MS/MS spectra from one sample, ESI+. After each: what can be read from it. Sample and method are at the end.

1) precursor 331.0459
strong (>30%): 271.0243 299.0186 316.0211 [C15H8O8+•] 331.0450 [C16H11O8+ precursor]
medium (5-30%): 225.0175 253.0133 273.0062 283.9954 288.0602 300.0196 300.9973 317.0248 318.0334
weak (<5%): 147.1170 167.0337 [C8H7O4+] 228.0050 256.0014 260.0300
Annotation: [M+H]+ of C16H10O8; a weak lead is 3,4'-Di-O-methylellagic acid, COc1cc2c(=O)oc3c(OC)c(O)cc4c(=O)oc(c1O)c2c34 or something close to it. tR 4.6 min.
Structure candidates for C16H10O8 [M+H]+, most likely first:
COc1c(O)cc2c(=O)oc3c(OC)c(O)cc4c(=O)oc1c2c34 (18%)
3,4'-Di-O-methylellagic acid, COc1cc2c(=O)oc3c(OC)c(O)cc4c(=O)oc(c1O)c2c34 (17%)
4,4'-Di-O-methylellagic acid, COc1cc2c(=O)oc3c(O)c(OC)cc4c(=O)oc(c1O)c2c34 (5%)
COc1cc2oc(=O)c3cc(O)c(OC)c4oc(=O)c(c1O)c2c43 (3%)
not listed (57%)

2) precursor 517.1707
strong (>30%): 217.0495 [C12H9O4+] 247.0605 [C13H11O5+] 271.0594 [C15H11O5+]
medium (5-30%): 218.0533 229.0507 243.0637 248.0626 257.0814 [C15H13O4+] 272.0633 283.0605 [C16H11O5+] 285.0750 [C16H13O5+] 295.0595 [C17H11O5+] 301.0698 [C16H13O6+] 313.0711 [C17H13O6+] 314.0740 331.0822 [C17H15O7+] 332.0837 349.0920 [C17H17O8+]
Annotation: Ion C26H29O11+, likely [M+H]+ of C26H28O11; structure open. tR 4.7 min.

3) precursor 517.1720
strong (>30%): 217.0493 [C12H9O4+] 247.0600 [C13H11O5+] 271.0608 [C15H11O5+]
medium (5-30%): 218.0527 229.0475 243.0642 [C14H11O4+] 248.0622 257.0831 272.0645 283.0604 [C16H11O5+] 285.0760 [C16H13O5+] 295.0597 [C17H11O5+] 301.0698 [C16H13O6+] 302.0747 313.0703 [C17H13O6+] 331.0815 [C17H15O7+] 349.0933 515.1174
Annotation: Ion C26H29O11+, likely [M+H]+ of C26H28O11; structure open. tR 4.7 min.

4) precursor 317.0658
strong (>30%): 302.0414 [C15H10O7+•] 317.0652 [C16H13O7+ precursor]
medium (5-30%): 95.0863 145.0266 147.0437 [C9H7O2+] 149.0585 151.0396 [C8H7O3+] 153.0123 163.0369 165.0589 177.0546 [C10H9O3+] 228.0388 257.0461 274.0453 301.0304 303.0457 305.0679
weak (<5%): 119.0454
Annotation: The ion is C16H13O7+. Likely class: Flavonoids. This scan alone may not settle the call. tR 4.7 min.

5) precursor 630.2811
strong (>30%): 153.0177 [C7H5O4+]
medium (5-30%): 154.0209 171.0284 [C7H7O5+] 177.0545 [C10H9O3+] 234.1138 297.0605 [C13H13O8+] 454.2318 [C25H32N3O5+] 468.2492 [C26H34N3O5+]
weak (<5%): 97.0282 127.0366 145.0261 147.0448 204.0969 209.0849 220.0945 292.2047 [C21H26N+] 308.1978 469.2508
Annotation: Ion formula probably C35H40N3O8+. tR 4.8 min.

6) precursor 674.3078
strong (>30%): 177.0545 [C10H9O3+] 480.2481 [C27H34N3O5+] 498.2597 [C27H36N3O6+] 499.2615
medium (5-30%): 145.0294 178.0572 234.1120 [C13H16NO3+] 235.1147 305.1861 [C17H25N2O3+] 317.0673 322.2131 [C17H28N3O3+] 323.2161 481.2496
weak (<5%): 248.1290 306.1899 348.1905 500.2709 622.0277
Annotation: [M+H]+ of C37H43N3O9; best candidate, uncertain: N(1),N(5),N(10)-triferuloyl spermidine, COc1cc(C=CC(=O)NCCCCN(CCCNC(=O)C=Cc2ccc(O)c(OC)c2)C(=O)C=Cc2ccc(O)c(OC)c2)ccc1O. tR 5.0 min.
Structure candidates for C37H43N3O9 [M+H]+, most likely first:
N(1),N(5),N(10)-triferuloyl spermidine, COc1cc(C=CC(=O)NCCCCN(CCCNC(=O)C=Cc2ccc(O)c(OC)c2)C(=O)C=Cc2ccc(O)c(OC)c2)ccc1O (53%)
COc1cc(C=CC(=O)C(CCCNCCCN)N(C(=O)C=Cc2ccc(O)c(OC)c2)C(=O)C=Cc2ccc(O)c(OC)c2)ccc1O (4%)
not listed (43%)

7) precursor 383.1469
strong (>30%): 186.0658 [C10H11NaO2+•] 383.1460 [C20H24NaO6+ precursor]
medium (5-30%): 137.0585 171.0434 [C11H7O2+] 187.0678 219.0618 [C10H12NaO4+] 229.0511 291.1011 [C19H15O3+ (CH9NaO3 lost)] 300.0620 301.0679 [C14H14NaO6+ (C6H10 lost)]
weak (<5%): 152.0693 177.0560 277.0805 293.1202
Annotation: Ion formula probably C20H24NaO6+. tR 5.1 min.

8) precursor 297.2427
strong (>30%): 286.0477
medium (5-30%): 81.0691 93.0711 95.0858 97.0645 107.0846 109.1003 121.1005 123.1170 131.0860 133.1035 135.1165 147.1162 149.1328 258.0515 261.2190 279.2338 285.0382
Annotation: Ion formula probably C18H33O3+. Much of the strong signal is not assigned to this ion. tR 5.2 min.

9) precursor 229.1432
strong (>30%): 105.0702 [C8H9+] 107.0862 [C8H11+] 109.1012 [C8H13+] 133.1005 [C10H13+ (C2H8O4 lost)] 151.1098
medium (5-30%): 67.0553 79.0553 81.0690 [C6H9+] 85.0634 91.0547 [C7H7+] 93.0698 [C7H9+] 109.0645 [C7H9O+] 123.0831 123.1159 [C9H15+] 134.1007 189.0798 204.1007
weak (<5%): 169.1199
Annotation: Ion C12H21O4+, likely [M+H]+ of C12H20O4; structure open. tR 5.2 min.

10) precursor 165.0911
strong (>30%): 109.0280 [C6H5O2+ (C4H8 lost)] 124.0515 [C7H8O2+•]
medium (5-30%): 81.0333 [C5H5O+ (C5H8O lost)] 103.0544 [C8H7+ (C2H6O2 lost)] 105.0697 [C8H9+ (C2H4O2 lost)] 122.0360 137.0592 [C8H9O2+ (C2H4 lost)]
weak (<5%): 77.0388 79.0545 [C6H7+ (C4H6O2 lost)] 94.0426 95.0493 105.0443 110.0312 125.0544 133.0640
Annotation: The ion is C10H13O2+. tR 5.2 min.

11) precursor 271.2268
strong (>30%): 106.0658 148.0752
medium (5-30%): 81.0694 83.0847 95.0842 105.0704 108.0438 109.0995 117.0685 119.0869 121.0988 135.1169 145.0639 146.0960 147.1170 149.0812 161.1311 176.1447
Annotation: The ion is C16H31O3+. This scan alone may not settle the call. Much of the strong signal is not assigned to this ion. tR 5.3 min.

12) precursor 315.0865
strong (>30%): 153.0184 [C7H5O4+] 274.0471 [C14H10O6+•] 315.0863 [C17H15O6+ precursor]
medium (5-30%): 143.0345 [C6H7O4+] 215.0326 230.0535 243.0666 253.0844 255.0657 [C15H11O4+ (C2H4O2 lost)] 256.0715 259.0251
weak (<5%): 154.0230 167.0348 [C8H7O4+] 193.0638 [C14H9O+] 239.0671 257.0758 275.0520 302.0418
Annotation: Ion C17H15O6+, likely [M+H]+ of C17H14O6; structure open. tR 5.5 min.

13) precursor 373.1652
strong (>30%): 167.0707 [C9H11O3+] 302.1157 [C17H18O5+•]
medium (5-30%): 107.0868 119.0891 121.1004 [C9H13+] 137.0595 [C8H9O2+] 148.0501 168.0745 177.0911 [C11H13O2+] 189.0918 [C12H13O2+] 227.0708 [C14H11O3+] 242.0926 [C15H14O3+•] 255.0672 270.0861 275.2027 287.0898 303.1201 328.1284
Annotation: Ion formula probably C21H25O6+. tR 5.5 min.

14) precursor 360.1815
strong (>30%): 137.0600 [C8H9O2+] 153.0909 [C9H13O2+] 177.0905 [C11H13O2+]
medium (5-30%): 107.0837 109.1021 [C8H13+] 117.0691 [C9H9+] 121.1008 [C9H13+] 125.0943 135.0794 [C9H11O+] 147.0427 149.0948 161.0587 [C10H9O2+] 171.1014 [C9H15O3+] 178.0611 178.0930 249.1852 267.1936 344.0898
Annotation: Ion formula probably C20H26NO5+. This ion alone may not settle the call. tR 5.6 min.

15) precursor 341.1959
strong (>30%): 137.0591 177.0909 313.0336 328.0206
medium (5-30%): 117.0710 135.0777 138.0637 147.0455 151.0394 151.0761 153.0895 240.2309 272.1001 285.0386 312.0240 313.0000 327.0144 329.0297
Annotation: Ion C18H29O6+, likely [M+H]+ of C18H28O6; structure open. tR 5.7 min.

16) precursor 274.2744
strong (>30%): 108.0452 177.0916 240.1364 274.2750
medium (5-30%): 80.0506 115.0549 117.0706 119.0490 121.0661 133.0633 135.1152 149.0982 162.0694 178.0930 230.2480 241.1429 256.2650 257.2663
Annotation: Ion formula probably C16H36NO2+. tR 5.8 min.

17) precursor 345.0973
strong (>30%): 330.0735 [C17H14O7+•] 345.0968 [C18H17O7+ precursor]
medium (5-30%): 287.0550 [C15H11O6+ (C3H6O lost)] 315.0498 [C16H11O7+ (C2H6 lost)] 329.0664 [C17H13O7+ (CH4 lost)] 331.0764
weak (<5%): 259.0604 [C14H11O5+ (C4H6O2 lost)] 301.0708 [C16H13O6+ (C2H4O lost)] 302.0787 316.0529 332.0807
Annotation: [M+H]+ of C18H16O7; best candidate, uncertain: Pachypodol, COc1cc(O)c2c(=O)c(OC)c(-c3ccc(O)c(OC)c3)oc2c1. tR 6.0 min.
Structure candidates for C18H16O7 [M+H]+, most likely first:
Pachypodol, COc1cc(O)c2c(=O)c(OC)c(-c3ccc(O)c(OC)c3)oc2c1 (50%)
Ayanin, COc1cc(O)c2c(=O)c(OC)c(-c3ccc(OC)c(O)c3)oc2c1 (11%)
not listed (39%)

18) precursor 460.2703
strong (>30%): 119.0852 135.0803
medium (5-30%): 107.0853 120.0887 136.0829 281.1375
weak (<5%): 91.0545 111.0441 129.0543 133.0639 147.0653 415.2102
Annotation: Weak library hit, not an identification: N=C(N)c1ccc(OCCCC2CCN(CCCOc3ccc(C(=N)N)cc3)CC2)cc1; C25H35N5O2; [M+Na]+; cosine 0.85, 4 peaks. Low-mass fragments fit 135.0803 C9H11O+, 119.0852 C9H11+, 107.0853 C8H11+. tR 6.3 min.

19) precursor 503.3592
strong (>30%): 125.0959 [C8H13O+] 189.1121 [C9H17O4+] 279.2318 [C18H31O2+] 431.3179
medium (5-30%): 95.0861 [C7H11+] 97.1019 [C7H13+] 135.1169 [C10H15+] 153.0910 [C9H13O2+] 162.0674 [C10H10O2+•] 171.1021 [C9H15O3+] 195.0032 203.1072 [C13H15O2+] 261.2222 [C18H29O+] 280.2389 297.2450 413.3056 [C27H41O3+ (H10O5 lost)] 432.3186 449.3252 [C27H45O5+ (3 H2O lost)]
Annotation: Ion formula probably C27H51O8+. tR 6.5 min.

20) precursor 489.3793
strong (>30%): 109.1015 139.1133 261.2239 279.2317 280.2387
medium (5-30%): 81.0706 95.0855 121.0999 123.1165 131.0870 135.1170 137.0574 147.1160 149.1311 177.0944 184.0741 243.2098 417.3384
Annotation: Low-mass fragments fit 135.1170 C10H15+, 123.1165 C9H15+, 109.1015 C8H13+, 95.0855 C7H11+. tR 6.6 min.

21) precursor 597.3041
strong (>30%): 337.2737 [C21H37O3+]
medium (5-30%): 98.9841 [H4O4P+] 155.0097 [C3H8O5P+] 261.0360 [C6H14O9P+] 263.2403 338.2784
weak (<5%): 81.0715 95.0846 109.1002 [C8H13+] 123.1144 135.1133 147.1189 173.0217 283.0186 317.0663 335.0736 337.2162 553.3464
Annotation: Tentatively the lipid LPI 18:2 (C27H49O12P, [M+H]+). This scan alone may not settle the call. tR 6.6 min.

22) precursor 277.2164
strong (>30%): 137.0597 [C8H9O2+]
medium (5-30%): 79.0551 [C6H7+] 91.0539 [C7H7+] 93.0713 105.0711 107.0838 121.1011 [C9H13+] 122.0362 133.1016 [C10H13+] 135.1157 138.0645
weak (<5%): 95.0857 [C7H11+] 105.0452 119.0869 123.1149 131.0847 145.0999 149.1340
Annotation: The ion is C18H29O2+. This scan alone may not settle the call. tR 6.7 min.

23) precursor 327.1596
strong (>30%): 239.0705 [C15H11O3+ (C5H12O lost)] 257.0811 [C15H13O4+ (C5H10 lost)] 286.1197 [C17H18O4+•]
medium (5-30%): 196.0518 197.0598 [C13H9O2+] 207.0439 211.0748 [C14H11O2+] 221.0590 223.0756 [C15H11O2+] 225.0906 [C15H13O2+] 240.0748 242.0573 [C14H10O4+•] 253.0868 [C16H13O3+ (C4H10O lost)] 254.0928 [C16H14O3+•] 255.1016 [C16H15O3+ (C4H8O lost)] 258.0847 263.1060 [C18H15O2+ (C2H8O2 lost)] 271.0960 [C16H15O4+ (C4H8 lost)]
Annotation: Ion C20H23O4+, likely [M+H]+ of C20H22O4; structure open. tR 6.8 min.
Structure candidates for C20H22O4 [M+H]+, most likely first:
Dehydrodieugenol, C=CCc1cc(OC)c(O)c(-c2cc(CC=C)cc(OC)c2O)c1 (30%)
C=CCc1cc(-c2cccc(OC)c2O)c(O)c(OC)c1CC=C (6%)
C=CCc1cc(OC)c(O)cc1-c1cc(O)c(OC)cc1CC=C (5%)
C=CCc1cc(OC)c(O)c(-c2cc(CC=C)c(O)c(OC)c2)c1 (4%)
C=CCc1ccc(-c2ccc(CC=C)c(OC)c2O)c(O)c1OC (3%)
not listed (52%)

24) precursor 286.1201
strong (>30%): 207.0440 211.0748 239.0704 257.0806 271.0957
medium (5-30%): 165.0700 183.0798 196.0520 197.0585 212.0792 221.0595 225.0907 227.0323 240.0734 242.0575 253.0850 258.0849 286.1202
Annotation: Candidate ion formulas, none certain: C13H21NO4P+ 0.53. The first would be C13H20NO4P as [M+H]+. If C13H21NO4P+: fragments: 242.0575 C10H13NO4P+, 183.0798 C13H11O+. tR 6.9 min.

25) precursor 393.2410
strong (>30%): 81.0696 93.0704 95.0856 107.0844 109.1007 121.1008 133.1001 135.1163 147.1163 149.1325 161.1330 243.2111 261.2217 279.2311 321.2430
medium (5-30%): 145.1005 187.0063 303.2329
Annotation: Candidate ion formulas, none certain: C26H33O3+ 0.32. Low-mass fragments fit 161.1330 C12H17+, 149.1325 C11H17+, 147.1163 C11H15+, 145.1005 C11H13+, 135.1163 C10H15+, 121.1008 C9H13+, 109.1007 C8H13+, 95.0856 C7H11+, 93.0704 C7H9+, 81.0696 C6H9+. tR 6.9 min.

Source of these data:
Source given for the study: food metagenome
Acquired on: maXis
Extract: ethanol
Method: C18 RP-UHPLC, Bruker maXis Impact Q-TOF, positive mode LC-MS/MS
Material: food and beverage
Study: Global Foodomics dataset 3500
Accession: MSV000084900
